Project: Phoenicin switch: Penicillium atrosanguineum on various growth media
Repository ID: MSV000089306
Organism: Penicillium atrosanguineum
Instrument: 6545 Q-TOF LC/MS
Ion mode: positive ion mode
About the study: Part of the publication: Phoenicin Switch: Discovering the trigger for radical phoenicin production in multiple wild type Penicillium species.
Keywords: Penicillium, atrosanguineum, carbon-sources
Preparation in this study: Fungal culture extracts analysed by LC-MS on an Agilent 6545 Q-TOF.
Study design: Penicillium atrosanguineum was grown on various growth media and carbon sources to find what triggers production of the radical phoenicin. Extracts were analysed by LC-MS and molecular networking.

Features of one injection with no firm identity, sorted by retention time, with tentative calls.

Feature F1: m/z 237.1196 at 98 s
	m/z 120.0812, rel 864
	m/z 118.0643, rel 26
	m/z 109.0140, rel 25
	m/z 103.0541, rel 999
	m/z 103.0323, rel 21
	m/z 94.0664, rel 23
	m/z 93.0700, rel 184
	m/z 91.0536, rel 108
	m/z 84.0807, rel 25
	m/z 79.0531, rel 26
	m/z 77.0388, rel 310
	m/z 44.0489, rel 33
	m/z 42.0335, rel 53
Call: Low-mass fragments fit 93.0700 C7H9+, 42.0335 C2H4N+.

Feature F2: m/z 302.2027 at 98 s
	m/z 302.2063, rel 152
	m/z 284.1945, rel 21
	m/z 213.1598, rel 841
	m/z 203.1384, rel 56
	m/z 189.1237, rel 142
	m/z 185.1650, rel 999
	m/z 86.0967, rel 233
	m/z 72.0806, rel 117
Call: Low-mass fragments fit 86.0967 C5H12N+, 72.0806 C4H10N+. Often a marker: 86.0967 (leucine or isoleucine immonium); isomers are possible.

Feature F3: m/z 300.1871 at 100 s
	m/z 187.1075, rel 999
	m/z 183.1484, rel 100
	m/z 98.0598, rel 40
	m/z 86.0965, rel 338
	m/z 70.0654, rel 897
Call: Low-mass fragments fit 86.0965 C5H12N+, 70.0654 C4H8N+. Often a marker: 86.0965 (leucine or isoleucine immonium), 70.0654 (proline immonium); isomers are possible.

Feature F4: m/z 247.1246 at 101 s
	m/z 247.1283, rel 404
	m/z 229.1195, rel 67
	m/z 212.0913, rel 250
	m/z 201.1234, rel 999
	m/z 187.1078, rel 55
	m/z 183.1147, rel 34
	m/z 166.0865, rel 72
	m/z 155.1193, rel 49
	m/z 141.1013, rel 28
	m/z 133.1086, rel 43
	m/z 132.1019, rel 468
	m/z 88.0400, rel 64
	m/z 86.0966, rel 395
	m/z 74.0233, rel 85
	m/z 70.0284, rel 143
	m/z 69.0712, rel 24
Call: Low-mass fragments fit 88.0400 C3H6NO2+.

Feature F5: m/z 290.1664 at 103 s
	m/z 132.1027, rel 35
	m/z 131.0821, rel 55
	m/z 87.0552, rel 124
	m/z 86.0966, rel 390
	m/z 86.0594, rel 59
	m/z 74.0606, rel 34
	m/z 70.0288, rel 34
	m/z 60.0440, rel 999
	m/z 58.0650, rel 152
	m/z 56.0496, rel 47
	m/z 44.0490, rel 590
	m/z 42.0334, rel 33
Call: Low-mass fragments fit 87.0552 C3H7N2O+, 86.0966 C5H12N+, 86.0594 C4H8NO+, 60.0440 C2H6NO+, 58.0650 C3H8N+, 44.0490 C2H6N+. Often a marker: 86.0966 (leucine or isoleucine immonium); isomers are possible.

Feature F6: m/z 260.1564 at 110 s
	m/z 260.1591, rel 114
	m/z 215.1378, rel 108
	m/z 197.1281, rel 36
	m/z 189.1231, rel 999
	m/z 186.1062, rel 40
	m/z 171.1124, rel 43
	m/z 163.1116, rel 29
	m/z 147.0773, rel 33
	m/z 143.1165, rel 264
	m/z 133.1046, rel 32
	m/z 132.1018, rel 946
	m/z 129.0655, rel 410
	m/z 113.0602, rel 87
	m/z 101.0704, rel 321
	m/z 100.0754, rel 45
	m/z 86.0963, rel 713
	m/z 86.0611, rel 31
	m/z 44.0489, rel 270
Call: Low-mass fragments fit 86.0963 C5H12N+, 44.0489 C2H6N+. Often a marker: 86.0963 (leucine or isoleucine immonium); isomers are possible.

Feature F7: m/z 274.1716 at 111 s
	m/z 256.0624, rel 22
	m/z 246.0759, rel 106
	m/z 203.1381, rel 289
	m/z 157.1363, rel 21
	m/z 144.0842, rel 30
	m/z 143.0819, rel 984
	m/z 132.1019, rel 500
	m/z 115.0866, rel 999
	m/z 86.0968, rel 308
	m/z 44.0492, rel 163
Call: Low-mass fragments fit 44.0492 C2H6N+.

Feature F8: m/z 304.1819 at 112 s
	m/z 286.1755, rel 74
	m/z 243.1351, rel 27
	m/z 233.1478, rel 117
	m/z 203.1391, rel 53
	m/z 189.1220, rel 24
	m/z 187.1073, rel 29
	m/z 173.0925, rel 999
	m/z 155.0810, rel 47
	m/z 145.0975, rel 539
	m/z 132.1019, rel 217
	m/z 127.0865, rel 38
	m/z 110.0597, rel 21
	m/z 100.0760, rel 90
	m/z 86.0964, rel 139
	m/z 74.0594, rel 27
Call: Low-mass fragments fit 100.0760 C5H10NO+, 86.0964 C5H12N+.

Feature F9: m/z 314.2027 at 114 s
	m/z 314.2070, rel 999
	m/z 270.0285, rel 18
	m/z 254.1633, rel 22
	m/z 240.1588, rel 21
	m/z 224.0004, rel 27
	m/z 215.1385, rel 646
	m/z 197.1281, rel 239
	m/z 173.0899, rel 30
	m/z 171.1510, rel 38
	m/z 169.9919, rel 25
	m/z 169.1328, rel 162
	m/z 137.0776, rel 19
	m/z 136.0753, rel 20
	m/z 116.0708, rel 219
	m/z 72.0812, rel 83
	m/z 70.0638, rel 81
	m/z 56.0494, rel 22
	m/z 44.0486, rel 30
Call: Low-mass fragments fit 72.0812 C4H10N+.

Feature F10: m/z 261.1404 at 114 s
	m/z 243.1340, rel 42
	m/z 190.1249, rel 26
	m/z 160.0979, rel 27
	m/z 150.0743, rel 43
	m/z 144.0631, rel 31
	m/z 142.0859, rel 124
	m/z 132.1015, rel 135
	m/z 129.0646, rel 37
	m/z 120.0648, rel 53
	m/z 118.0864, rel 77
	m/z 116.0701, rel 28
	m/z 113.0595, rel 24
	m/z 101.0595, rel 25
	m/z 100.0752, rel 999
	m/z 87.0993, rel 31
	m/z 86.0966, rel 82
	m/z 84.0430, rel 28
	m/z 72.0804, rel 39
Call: Low-mass fragments fit 120.0648 C4H10NO3+, 118.0864 C5H12NO2+, 86.0966 C5H12N+.

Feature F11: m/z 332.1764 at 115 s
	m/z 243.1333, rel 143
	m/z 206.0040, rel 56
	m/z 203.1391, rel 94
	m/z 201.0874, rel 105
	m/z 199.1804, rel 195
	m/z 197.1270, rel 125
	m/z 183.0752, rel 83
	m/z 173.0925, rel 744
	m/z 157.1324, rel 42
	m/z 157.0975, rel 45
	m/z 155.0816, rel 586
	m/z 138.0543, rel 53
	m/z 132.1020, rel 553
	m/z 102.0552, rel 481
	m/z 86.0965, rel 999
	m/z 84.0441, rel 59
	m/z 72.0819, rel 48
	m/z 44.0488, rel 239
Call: Low-mass fragments fit 102.0552 C4H8NO2+, 86.0965 C5H12N+, 84.0441 C4H6NO+, 44.0488 C2H6N+. Often a marker: 86.0965 (leucine or isoleucine immonium); isomers are possible.

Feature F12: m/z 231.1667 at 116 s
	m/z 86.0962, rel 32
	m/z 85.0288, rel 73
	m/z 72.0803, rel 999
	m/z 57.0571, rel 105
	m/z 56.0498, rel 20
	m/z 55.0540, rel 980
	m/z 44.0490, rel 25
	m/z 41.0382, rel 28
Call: Not annotated.

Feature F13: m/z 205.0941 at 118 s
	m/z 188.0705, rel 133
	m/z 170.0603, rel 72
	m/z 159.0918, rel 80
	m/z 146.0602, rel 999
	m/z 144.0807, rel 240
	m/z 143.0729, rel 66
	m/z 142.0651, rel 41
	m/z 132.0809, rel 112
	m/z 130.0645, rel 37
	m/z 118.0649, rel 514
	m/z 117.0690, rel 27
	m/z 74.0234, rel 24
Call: Unknown.

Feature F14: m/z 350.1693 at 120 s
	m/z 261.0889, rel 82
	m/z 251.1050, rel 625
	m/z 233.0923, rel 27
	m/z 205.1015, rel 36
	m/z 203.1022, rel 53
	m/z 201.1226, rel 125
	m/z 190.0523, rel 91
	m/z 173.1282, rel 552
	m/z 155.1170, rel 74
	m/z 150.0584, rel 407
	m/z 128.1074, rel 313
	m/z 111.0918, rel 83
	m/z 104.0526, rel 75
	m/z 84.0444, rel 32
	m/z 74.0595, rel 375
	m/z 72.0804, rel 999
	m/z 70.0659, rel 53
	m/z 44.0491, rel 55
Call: Tentative formulas, best first: C17H24N3O5+ (86% of fragment height). Top candidate: [M+H]+ of C17H23N3O5. Under C17H24N3O5+: main product ions: 203.1022 C8H15N2O4+, 201.1226 C9H17N2O3+, 173.1282 C8H17N2O2+, 155.1170 C8H15N2O+, 128.1074 C7H14NO+, 111.0918 C6H11N2+, 74.0595 C3H8NO+, 72.0804 C4H10N+, 70.0659 C4H8N+, 44.0491 C2H6N+.

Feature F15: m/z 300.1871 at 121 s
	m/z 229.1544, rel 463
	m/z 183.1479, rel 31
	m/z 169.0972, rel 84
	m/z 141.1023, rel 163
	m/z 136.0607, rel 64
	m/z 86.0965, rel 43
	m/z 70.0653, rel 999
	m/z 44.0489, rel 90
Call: Low-mass fragments fit 70.0653 C4H8N+, 44.0489 C2H6N+. Often a marker: 70.0653 (proline immonium); isomers are possible.

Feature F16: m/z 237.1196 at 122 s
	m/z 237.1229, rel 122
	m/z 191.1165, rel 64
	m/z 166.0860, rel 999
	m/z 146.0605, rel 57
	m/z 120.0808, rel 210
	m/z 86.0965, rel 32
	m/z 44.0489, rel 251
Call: Low-mass fragments fit 44.0489 C2H6N+.

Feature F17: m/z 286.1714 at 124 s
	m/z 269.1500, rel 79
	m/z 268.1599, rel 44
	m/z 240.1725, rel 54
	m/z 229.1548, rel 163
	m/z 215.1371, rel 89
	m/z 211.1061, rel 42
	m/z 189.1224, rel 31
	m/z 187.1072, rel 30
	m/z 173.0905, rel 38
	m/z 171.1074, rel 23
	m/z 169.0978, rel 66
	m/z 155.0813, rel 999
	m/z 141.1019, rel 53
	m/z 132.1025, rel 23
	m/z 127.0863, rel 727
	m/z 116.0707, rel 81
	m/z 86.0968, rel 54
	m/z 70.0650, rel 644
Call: Low-mass fragments fit 86.0968 C5H12N+, 70.0650 C4H8N+. Often a marker: 70.0650 (proline immonium); isomers are possible.

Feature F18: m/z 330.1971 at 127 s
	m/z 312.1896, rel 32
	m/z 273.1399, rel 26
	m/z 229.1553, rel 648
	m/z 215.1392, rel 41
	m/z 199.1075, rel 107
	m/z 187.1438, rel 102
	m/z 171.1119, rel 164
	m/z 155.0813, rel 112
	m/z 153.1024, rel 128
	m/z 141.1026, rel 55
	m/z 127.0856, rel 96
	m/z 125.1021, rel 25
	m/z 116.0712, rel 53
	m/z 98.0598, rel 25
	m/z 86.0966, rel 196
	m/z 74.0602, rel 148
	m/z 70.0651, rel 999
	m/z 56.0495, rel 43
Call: Low-mass fragments fit 153.1024 C8H13N2O+, 141.1026 C7H13N2O+, 116.0712 C5H10NO2+, 86.0966 C5H12N+, 74.0602 C3H8NO+, 70.0651 C4H8N+. Often a marker: 86.0966 (leucine or isoleucine immonium), 70.0651 (proline immonium); isomers are possible.

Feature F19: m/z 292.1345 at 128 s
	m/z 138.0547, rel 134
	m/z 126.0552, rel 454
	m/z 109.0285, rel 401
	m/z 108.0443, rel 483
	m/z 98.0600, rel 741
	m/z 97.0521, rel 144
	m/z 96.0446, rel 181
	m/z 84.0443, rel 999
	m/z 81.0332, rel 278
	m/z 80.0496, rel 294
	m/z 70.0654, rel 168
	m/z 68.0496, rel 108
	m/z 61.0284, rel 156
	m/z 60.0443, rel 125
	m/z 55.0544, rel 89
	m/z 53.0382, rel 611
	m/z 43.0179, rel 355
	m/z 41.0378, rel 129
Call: Tentative formulas, best first: C16H22NO2S+ (100% of fragment height). Low-mass fragments fit 126.0552 C6H8NO2+, 96.0446 C5H6NO+, 84.0443 C4H6NO+, 80.0496 C5H6N+, 70.0654 C4H8N+, 68.0496 C4H6N+, 61.0284 C2H5O2+, 60.0443 C2H6NO+, 55.0544 C4H7+, 53.0382 C4H5+, 43.0179 C2H3O+, 41.0378 C3H5+. Often a marker: 84.0443 (glutamate or glutamine fragment), 70.0654 (proline immonium); isomers are possible.

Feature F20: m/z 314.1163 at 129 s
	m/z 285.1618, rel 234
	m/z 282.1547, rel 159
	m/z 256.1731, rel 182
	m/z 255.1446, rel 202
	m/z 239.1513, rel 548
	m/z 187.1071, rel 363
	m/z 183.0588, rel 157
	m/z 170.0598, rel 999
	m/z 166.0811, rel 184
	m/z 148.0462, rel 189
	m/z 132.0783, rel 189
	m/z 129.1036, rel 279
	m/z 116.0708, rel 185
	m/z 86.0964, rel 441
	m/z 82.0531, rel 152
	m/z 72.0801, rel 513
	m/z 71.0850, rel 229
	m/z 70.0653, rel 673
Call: Low-mass fragments fit 116.0708 C5H10NO2+, 86.0964 C5H12N+, 72.0801 C4H10N+, 71.0850 C5H11+, 70.0653 C4H8N+. Often a marker: 86.0964 (leucine or isoleucine immonium), 70.0653 (proline immonium); isomers are possible.

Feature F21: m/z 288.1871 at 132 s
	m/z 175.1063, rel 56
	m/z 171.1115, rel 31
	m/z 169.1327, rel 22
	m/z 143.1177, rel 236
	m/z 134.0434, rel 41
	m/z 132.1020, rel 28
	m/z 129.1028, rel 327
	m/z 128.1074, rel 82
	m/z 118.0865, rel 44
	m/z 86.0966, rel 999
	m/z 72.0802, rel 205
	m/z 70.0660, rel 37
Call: Low-mass fragments fit 129.1028 C6H13N2O+, 86.0966 C5H12N+, 72.0802 C4H10N+. Often a marker: 86.0966 (leucine or isoleucine immonium); isomers are possible.

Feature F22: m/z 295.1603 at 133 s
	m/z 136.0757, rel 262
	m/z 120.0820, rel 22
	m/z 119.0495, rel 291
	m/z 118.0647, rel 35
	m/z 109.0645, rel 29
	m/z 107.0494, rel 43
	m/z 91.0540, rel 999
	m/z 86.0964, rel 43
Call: Tentative formulas, best first: C10H23N4O6+ (96% of fragment height). Top candidate: [M+H]+ of C10H22N4O6. Under C10H23N4O6+: assigned ions: 136.0757 C8H10NO+, 119.0495 C8H7O+, 107.0494 C7H7O+, 91.0540 C7H7+, 86.0964 C5H12N+.

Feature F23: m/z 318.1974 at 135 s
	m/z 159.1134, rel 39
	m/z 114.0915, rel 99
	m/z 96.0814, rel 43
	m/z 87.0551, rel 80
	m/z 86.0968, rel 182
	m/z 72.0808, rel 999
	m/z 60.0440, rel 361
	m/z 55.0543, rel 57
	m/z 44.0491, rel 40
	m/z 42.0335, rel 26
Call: Low-mass fragments fit 114.0915 C6H12NO+, 87.0551 C3H7N2O+, 86.0968 C5H12N+, 72.0808 C4H10N+, 60.0440 C2H6NO+, 55.0543 C4H7+. Often a marker: 86.0968 (leucine or isoleucine immonium); isomers are possible.

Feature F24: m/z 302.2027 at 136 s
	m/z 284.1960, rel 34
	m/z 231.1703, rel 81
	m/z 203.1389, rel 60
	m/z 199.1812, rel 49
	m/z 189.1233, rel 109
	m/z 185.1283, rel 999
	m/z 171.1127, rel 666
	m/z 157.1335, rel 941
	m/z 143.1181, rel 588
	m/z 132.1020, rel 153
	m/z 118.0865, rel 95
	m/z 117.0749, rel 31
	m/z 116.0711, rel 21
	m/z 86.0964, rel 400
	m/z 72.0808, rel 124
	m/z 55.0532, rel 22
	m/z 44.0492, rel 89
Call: Low-mass fragments fit 143.1181 C7H15N2O+, 86.0964 C5H12N+, 72.0808 C4H10N+, 44.0492 C2H6N+. Often a marker: 86.0964 (leucine or isoleucine immonium); isomers are possible.

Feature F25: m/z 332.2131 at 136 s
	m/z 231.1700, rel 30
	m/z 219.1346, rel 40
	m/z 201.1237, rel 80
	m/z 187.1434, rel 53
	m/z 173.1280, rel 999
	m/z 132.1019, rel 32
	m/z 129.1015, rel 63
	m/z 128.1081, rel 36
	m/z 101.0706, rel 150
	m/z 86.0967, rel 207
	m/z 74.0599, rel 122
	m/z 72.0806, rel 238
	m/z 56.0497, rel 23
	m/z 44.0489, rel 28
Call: Low-mass fragments fit 101.0706 C4H9N2O+, 86.0967 C5H12N+, 74.0599 C3H8NO+, 72.0806 C4H10N+. Often a marker: 86.0967 (leucine or isoleucine immonium); isomers are possible.
